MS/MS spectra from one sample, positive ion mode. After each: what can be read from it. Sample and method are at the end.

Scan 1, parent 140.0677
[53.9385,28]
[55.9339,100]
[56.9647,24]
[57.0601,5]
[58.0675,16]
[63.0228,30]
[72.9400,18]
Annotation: Likely inorganic or metal-containing ion. Confidence 0.80. Observed at 32 s.

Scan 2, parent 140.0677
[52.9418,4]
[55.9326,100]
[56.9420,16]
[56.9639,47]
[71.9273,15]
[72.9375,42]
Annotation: Likely inorganic or metal-containing ion. Confidence 0.80. Observed at 32 s.

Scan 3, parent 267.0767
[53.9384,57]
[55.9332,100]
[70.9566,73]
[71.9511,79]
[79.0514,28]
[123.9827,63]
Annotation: Tentative composition C15H11N2O3+. This scan alone may not settle the call. Much of the strong signal is not assigned to this ion. Observed at 33 s.

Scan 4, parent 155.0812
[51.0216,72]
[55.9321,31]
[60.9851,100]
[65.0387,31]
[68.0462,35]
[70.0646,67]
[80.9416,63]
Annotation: Ion C7H11N2O2+, likely [M+H]+ of C7H10N2O2; structure open. Much of the strong signal is not assigned to this ion. Observed at 33 s.

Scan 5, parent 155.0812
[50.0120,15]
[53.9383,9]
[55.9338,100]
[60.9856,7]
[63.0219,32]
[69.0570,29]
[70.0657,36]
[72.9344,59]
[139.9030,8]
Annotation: Composition C7H11N2O2+; not identified further. This scan alone may not settle the call. Much of the strong signal is not assigned to this ion. Observed at 34 s.

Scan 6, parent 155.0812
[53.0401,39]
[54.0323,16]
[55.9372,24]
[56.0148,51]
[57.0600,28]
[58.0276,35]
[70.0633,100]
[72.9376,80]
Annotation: Tentative composition C7H11N2O2+. Much of the strong signal is not assigned to this ion. Observed at 35 s.

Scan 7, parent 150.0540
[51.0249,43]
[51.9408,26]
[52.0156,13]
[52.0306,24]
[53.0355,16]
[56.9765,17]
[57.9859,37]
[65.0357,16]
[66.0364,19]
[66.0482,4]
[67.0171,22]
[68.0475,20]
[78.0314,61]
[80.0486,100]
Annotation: Tentative composition C8H8NO2+. Much of the strong signal is not assigned to this ion. Observed at 38 s.

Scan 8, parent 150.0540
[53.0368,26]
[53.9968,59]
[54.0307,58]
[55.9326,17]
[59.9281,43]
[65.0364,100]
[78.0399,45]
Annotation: Tentative composition C8H8NO2+. This scan alone may not settle the call. Much of the strong signal is not assigned to this ion. Observed at 39 s.

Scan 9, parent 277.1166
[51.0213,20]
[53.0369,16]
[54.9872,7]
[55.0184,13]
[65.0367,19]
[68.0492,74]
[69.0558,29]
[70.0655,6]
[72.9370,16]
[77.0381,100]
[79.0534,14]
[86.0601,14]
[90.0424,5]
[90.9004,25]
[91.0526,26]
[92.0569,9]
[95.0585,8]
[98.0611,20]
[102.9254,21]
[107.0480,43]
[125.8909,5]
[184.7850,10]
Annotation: [M+H]+ of C14H16N2O4; a weak lead is cyclo(3-Hydroxy-Pro-Tyr), O=C1NC(Cc2ccc(O)cc2)C(=O)N2CC(O)CC12 or something close to it. Class: Carboxylic acids and derivatives. Confidence 0.59. Observed at 39 s.
Possible structures for C14H16N2O4 [M+H]+ (probability): cyclo(3-Hydroxy-Pro-Tyr), O=C1NC(Cc2ccc(O)cc2)C(=O)N2CC(O)CC12: 59% | not listed: 41%
Peaks: 51.0213 C4H3+ | 53.0369 C4H5+ | 55.0184 C3H3O+ | 68.0492 C4H6N+ | 70.0655 C4H8N+ | 77.0381 C6H5+ | 79.0534 C6H7+ | 86.0601 C4H8NO+ | 91.0526 C7H7+ | 95.0585 C5H7N2+ | 98.0611 C5H8NO+ | 107.0480 C7H7O+

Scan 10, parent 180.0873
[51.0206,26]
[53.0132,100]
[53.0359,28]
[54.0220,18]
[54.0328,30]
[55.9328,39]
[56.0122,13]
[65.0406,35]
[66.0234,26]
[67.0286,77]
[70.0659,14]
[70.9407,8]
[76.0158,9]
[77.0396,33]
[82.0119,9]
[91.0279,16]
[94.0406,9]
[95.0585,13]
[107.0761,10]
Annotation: Tentative composition C7H10N5O+. Confidence 0.55. Observed at 42 s.
Possible structures for C7H9N5O [M+H]+ (probability): 3-(1H-tetrazol-5-ylamino)cyclohex-2-en-1-one, O=C1C=C(Nc2nnn[nH]2)CCC1: 8% | CN(C)c1nc2nc[nH]c2c(=O)[nH]1: 4% | Cn1cnc2c1c(O)nc(=N)n2C: 4% | not listed: 84%
Peaks: 53.0132 C2HN2+ | 54.0328 C3H4N+ | 56.0122 C2H2NO+ | 67.0286 C3H3N2+ | 70.0659 C4H8N+ | 91.0279 C5H3N2+ (C2H7N3O lost) | 94.0406 C4H4N3+ (C3H6N2O lost) | 95.0585 C5H7N2+ (C2H3N3O lost)

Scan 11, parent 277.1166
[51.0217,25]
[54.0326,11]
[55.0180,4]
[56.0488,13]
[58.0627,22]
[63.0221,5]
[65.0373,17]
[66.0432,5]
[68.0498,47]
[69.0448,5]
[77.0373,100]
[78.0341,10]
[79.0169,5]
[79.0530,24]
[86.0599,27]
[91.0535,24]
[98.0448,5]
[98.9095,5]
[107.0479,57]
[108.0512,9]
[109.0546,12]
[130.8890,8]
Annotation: [M+H]+ of C14H16N2O4; a weak lead is cyclo(3-Hydroxy-Pro-Tyr), O=C1NC(Cc2ccc(O)cc2)C(=O)N2CC(O)CC12 or something close to it. Class: Carboxylic acids and derivatives. Confidence 0.62. Observed at 44 s.
Possible structures for C14H16N2O4 [M+H]+ (probability): cyclo(3-Hydroxy-Pro-Tyr), O=C1NC(Cc2ccc(O)cc2)C(=O)N2CC(O)CC12: 62% | not listed: 38%
Peaks: 51.0217 C4H3+ | 54.0326 C3H4N+ | 55.0180 C3H3O+ | 56.0488 C3H6N+ | 63.0221 C5H3+ | 65.0373 C5H5+ | 68.0498 C4H6N+ | 69.0448 C3H5N2+ | 77.0373 C6H5+ | 78.0341 C5H4N+ | 79.0169 C5H3O+ | 79.0530 C6H7+ | 86.0599 C4H8NO+ | 91.0535 C7H7+ | 107.0479 C7H7O+

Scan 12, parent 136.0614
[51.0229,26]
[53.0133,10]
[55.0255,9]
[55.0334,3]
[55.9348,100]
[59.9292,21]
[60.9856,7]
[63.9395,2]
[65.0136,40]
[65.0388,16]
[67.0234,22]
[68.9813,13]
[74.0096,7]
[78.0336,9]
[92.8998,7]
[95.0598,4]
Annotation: Composition C5H6N5+; not identified further. Much of the strong signal is not assigned to this ion. Observed at 45 s.

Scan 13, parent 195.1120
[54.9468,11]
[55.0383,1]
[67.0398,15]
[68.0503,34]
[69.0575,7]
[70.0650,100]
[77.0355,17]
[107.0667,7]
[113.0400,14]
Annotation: Likely O=C1C2CCCN2C(=O)C2CCCN12 or a close isomer (C10H14N2O2, [M+H]+). Confidence 0.70. Observed at 51 s.
Possible structures for C10H14N2O2 [M+H]+ (probability): O=C1C2CCCN2C(=O)C2CCCN12: 70% | C=CCC1NC(=O)C2CCCN2C1=O: 5% | not listed: 25%
Peaks: 68.0503 C4H6N+ | 70.0650 C4H8N+

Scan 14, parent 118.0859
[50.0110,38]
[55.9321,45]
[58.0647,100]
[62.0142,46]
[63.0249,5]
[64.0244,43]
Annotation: Composition C5H12NO2+; not identified further. Observed at 51 s.

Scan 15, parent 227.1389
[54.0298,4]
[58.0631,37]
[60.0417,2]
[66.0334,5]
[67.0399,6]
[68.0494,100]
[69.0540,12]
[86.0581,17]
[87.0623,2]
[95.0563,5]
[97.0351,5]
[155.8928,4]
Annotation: Ion C11H19N2O3+, likely [M+H]+ of C11H18N2O3; structure open. This scan alone may not settle the call. Confidence 0.91. Observed at 57 s.
Possible structures for C11H18N2O3 [M+H]+ (probability): CC(C)CC1NC(=O)C2C(O)CCN2C1=O: 9% | cyclo(L-Leu-L-4-Hyp), CC(C)CC1NC(=O)C2CC(O)CN2C1=O: 8% | CCC(C)C1NC(=O)C2C(O)CCN2C1=O: 6% | CCC(C)C1NC(=O)C2CC(O)CN2C1=O: 3% | not listed: 74%
Peaks: 66.0334 C4H4N+ | 68.0494 C4H6N+

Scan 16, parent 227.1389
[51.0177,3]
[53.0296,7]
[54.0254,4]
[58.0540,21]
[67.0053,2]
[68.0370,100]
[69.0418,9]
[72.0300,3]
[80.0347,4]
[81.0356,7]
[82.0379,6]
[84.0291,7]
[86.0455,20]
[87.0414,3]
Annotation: Tentative composition C11H19N2O3+. Confidence 0.65. Observed at 59 s.
Possible structures for C11H18N2O3 [M+H]+ (probability): Amobarbital, CCC1(CCC(C)C)C(=O)N=C(O)NC1=O: 15% | not listed: 85%
Peaks: 80.0347 CH6NO3+

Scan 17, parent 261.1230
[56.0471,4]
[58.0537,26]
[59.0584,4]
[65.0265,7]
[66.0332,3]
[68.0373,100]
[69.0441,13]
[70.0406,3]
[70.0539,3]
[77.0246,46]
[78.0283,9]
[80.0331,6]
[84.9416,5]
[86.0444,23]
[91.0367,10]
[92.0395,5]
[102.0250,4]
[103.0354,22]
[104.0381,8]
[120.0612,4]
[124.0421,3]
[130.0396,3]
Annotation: Likely cyclo(tyrosyl-prolyl), O=C1NC(Cc2ccc(O)cc2)C(=O)N2CCCC12 or a close isomer (C14H16N2O3, [M+H]+). Class: Carboxylic acids and derivatives. This scan alone may not settle the call. Confidence 0.86. Observed at 59 s.
Possible structures for C14H16N2O3 [M+H]+ (probability): cyclo(tyrosyl-prolyl), O=C1NC(Cc2ccc(O)cc2)C(=O)N2CCCC12: 86% | not listed: 14%
Peaks: 69.0441 C3H5N2+ | 77.0246 C2H5O3+ | 80.0331 CH6NO3+

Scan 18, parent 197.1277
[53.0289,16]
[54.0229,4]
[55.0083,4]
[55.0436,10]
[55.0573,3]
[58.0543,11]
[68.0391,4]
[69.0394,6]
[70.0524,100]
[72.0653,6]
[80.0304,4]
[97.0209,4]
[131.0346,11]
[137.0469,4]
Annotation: Tentative composition C10H17N2O2+. Class: Carboxylic acids and derivatives. This scan alone may not settle the call. Confidence 0.85. Observed at 59 s.
Possible structures for C10H16N2O2 [M+H]+ (probability): 2-(pyrrolidine-1-carbonyl)pyrrolidine-1-carbaldehyde, O=CN1CCCC1C(=O)N1CCCC1: 13% | not listed: 87%

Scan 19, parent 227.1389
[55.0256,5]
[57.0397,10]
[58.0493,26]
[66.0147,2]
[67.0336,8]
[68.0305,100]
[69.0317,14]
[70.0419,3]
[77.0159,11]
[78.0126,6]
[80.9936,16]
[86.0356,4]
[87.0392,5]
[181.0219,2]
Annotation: Tentative composition C11H19N2O3+. This scan alone may not settle the call. Much of the strong signal is not assigned to this ion. Observed at 59 s.

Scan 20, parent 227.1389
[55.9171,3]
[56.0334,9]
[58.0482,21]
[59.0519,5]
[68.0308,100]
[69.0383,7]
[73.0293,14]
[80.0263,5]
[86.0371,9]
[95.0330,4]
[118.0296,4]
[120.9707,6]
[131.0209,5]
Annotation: Tentative composition C11H19N2O3+. This scan alone may not settle the call. Much of the strong signal is not assigned to this ion. Observed at 60 s.

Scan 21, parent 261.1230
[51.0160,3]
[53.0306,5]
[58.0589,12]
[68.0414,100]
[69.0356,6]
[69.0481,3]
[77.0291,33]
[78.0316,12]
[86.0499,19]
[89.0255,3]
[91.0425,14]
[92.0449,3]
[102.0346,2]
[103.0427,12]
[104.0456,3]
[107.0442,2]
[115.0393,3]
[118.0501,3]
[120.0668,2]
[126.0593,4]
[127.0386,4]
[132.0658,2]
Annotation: Tentative composition C14H17N2O3+. This scan alone may not settle the call. Much of the strong signal is not assigned to this ion. Observed at 60 s.

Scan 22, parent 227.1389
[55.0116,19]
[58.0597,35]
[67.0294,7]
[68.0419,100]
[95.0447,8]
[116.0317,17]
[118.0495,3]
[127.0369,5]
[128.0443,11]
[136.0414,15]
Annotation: Tentative composition C11H19N2O3+. Much of the strong signal is not assigned to this ion. Observed at 60 s.

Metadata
Sample origin: Antarctic bacteria
Instrument: Agilent QTOF
Preparation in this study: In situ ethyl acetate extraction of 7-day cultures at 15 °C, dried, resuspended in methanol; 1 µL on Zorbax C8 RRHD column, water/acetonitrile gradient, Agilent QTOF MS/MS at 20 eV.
Medium: CGA
Study: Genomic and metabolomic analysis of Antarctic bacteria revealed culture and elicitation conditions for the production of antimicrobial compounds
